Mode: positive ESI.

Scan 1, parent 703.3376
703.347 314 precursor
503.292 111
461.220 114
460.208 147
425.203 125
377.141 267
358.184 105
358.146 113
355.178 148
354.177 999
350.171 281
323.170 113
316.182 148
273.120 116
257.122 124
255.144 121
253.121 296
240.098 144
235.108 139 C12H15N2O3+
231.115 119
226.117 830
201.125 158 C9H17N2O3+
201.092 115 C13H13O2+
198.122 126 C7H14N6O+•
186.090 118
185.097 120 C13H13O+
183.148 185
169.060 119
164.108 128 C10H14NO+
161.132 109 C12H17+
159.084 139
136.080 194
129.106 318
127.039 108 C6H7O3+
120.084 239
110.077 111
Annotation: C32H47N8O10+; most likely C32H46N8O10 as [M+H]+. No structure assigned. This scan alone may not settle the call. Observed at 3.2 min.
Ranked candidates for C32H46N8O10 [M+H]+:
  NC(=O)CCC(NC(=O)C1CCCN1)C(=O)NC(CCC(N)=O)C(=O)N1CCCC1C(=O)NC(CO)C(=O)NC(Cc1ccccc1)C(=O)O (in silico) 0.11
  something else 0.89

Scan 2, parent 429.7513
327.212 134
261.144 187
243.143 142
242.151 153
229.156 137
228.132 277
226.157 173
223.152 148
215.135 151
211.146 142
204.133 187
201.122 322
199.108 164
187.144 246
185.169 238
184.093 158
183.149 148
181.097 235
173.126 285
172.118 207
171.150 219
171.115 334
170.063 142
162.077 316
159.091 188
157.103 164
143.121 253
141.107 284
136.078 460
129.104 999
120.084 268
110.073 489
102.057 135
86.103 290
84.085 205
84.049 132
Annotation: Low-mass fragments fit 157.103 C12H13+. Observed at 3.2 min.

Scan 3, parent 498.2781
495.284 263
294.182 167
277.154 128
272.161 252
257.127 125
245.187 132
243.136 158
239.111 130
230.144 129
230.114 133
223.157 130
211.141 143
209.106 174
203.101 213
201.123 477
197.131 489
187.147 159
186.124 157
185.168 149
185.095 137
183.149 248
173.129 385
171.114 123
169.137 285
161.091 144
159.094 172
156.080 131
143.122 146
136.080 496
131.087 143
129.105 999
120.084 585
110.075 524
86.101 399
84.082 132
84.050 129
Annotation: Low-mass fragments fit 161.091 C6H13N2O3+, 131.087 C10H11+. Observed at 3.3 min.

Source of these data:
Organism or sample type: Mus musculus
Mass spectrometer: maXis 4G
Preparation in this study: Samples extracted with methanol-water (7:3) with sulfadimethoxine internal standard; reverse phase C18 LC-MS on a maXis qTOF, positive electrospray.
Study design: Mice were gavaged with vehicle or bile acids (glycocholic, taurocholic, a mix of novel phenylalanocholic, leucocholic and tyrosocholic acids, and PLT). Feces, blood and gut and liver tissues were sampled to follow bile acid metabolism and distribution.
This injection: material: stomach; treatment: PLT bile acid gavage; extract: methanol-water (7:3)
Project: Bile acids gavage experiment
Tags: bile acids, mice
